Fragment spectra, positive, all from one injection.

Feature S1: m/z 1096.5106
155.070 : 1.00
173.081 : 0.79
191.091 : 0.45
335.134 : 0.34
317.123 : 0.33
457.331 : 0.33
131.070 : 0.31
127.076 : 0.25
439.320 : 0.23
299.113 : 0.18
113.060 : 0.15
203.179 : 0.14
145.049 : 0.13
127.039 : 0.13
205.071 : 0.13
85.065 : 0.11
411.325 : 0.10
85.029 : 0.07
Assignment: By mass alone: 127.076 C7H11O2+, 127.039 C6H7O3+, 113.060 C6H9O2+, 85.065 C5H9O+, 85.029 C4H5O2+. It comes off at 368 s.

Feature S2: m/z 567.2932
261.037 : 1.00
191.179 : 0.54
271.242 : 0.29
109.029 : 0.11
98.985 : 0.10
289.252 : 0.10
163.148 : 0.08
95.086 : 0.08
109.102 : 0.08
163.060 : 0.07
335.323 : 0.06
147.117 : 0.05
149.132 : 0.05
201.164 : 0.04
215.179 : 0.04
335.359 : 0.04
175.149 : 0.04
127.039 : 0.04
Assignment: Tentative composition C26H48O11P+. Estimated probability 0.51. It comes off at 410 s.

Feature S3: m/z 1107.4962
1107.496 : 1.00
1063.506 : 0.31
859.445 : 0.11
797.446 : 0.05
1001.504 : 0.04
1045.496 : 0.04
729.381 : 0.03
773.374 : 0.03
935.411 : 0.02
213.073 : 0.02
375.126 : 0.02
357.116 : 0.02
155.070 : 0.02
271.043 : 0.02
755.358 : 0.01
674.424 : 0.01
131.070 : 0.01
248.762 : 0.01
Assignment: Ion C53H80NaO23+, likely [M+Na]+ of C53H80O23; structure open. This ion alone may not settle the call. Estimated probability 0.89. It comes off at 379 s.

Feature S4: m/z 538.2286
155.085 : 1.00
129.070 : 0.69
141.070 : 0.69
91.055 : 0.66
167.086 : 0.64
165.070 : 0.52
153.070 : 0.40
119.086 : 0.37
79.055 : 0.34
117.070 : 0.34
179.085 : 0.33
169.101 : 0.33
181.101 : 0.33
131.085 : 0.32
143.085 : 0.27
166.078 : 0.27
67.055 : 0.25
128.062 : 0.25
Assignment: Tentative composition C26H36NO11+. Estimated probability 0.80. It comes off at 370 s.

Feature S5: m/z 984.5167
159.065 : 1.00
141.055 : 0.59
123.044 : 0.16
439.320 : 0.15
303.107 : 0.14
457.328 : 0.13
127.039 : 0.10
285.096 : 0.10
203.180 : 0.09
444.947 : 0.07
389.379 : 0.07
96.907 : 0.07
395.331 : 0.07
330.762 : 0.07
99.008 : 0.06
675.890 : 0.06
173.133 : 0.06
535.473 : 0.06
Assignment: Tentative composition C49H78NO19+. Estimated probability 0.59. It comes off at 389 s.

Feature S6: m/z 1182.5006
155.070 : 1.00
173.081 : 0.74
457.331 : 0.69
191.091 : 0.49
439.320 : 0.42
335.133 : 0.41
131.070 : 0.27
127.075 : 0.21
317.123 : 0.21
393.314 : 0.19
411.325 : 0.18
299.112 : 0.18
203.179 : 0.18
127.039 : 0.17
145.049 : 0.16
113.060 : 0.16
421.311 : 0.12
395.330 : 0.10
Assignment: By mass alone: 131.070 C6H11O3+, 127.075 C7H11O2+, 127.039 C6H7O3+, 113.060 C6H9O2+. It comes off at 384 s.

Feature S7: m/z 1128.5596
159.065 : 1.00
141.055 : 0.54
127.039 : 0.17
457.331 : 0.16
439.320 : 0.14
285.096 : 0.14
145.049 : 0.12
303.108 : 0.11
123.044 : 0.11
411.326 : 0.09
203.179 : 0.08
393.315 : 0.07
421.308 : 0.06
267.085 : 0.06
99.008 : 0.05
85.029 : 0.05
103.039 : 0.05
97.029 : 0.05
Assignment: By mass alone: 127.039 C6H7O3+, 123.044 C7H7O2+, 103.039 C4H7O3+, 99.008 C4H3O3+, 85.029 C4H5O2+. It comes off at 401 s.

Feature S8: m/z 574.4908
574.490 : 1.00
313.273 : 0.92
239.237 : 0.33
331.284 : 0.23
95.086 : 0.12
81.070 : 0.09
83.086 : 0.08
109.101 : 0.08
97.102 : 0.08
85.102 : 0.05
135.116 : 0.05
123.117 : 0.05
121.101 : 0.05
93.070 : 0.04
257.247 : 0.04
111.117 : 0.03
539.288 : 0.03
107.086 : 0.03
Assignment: By mass alone: 135.116 C10H15+, 123.117 C9H15+, 109.101 C8H13+, 97.102 C7H13+, 95.086 C7H11+, 85.102 C6H13+, 83.086 C6H11+, 81.070 C6H9+. It comes off at 420 s.

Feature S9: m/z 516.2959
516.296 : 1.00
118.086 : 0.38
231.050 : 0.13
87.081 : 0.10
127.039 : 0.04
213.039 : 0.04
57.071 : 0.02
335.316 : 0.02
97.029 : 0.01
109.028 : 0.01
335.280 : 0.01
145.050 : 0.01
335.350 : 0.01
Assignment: Ranked ion formulas (unconfirmed): C29H42NO7+ (89% of fragment height). By mass alone: 118.086 C5H12NO2+, 87.081 C5H11O+. It comes off at 390 s.

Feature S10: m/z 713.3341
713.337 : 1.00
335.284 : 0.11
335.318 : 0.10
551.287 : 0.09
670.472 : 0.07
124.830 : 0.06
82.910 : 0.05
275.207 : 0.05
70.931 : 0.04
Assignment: Tentative composition C35H53O15+. This ion alone may not settle the call. It comes off at 382 s.

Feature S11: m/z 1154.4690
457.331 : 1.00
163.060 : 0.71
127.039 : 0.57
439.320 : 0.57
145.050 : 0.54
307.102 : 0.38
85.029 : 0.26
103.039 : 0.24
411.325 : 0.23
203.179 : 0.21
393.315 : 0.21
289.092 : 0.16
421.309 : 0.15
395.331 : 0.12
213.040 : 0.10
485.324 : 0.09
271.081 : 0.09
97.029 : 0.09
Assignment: By mass alone: 103.039 C4H7O3+, 97.029 C5H5O2+, 85.029 C4H5O2+. It comes off at 365 s.

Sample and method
Organism or sample type: Symphyotrichum dumosum
Mass spectrometer: Orbitrap Fusion
Sample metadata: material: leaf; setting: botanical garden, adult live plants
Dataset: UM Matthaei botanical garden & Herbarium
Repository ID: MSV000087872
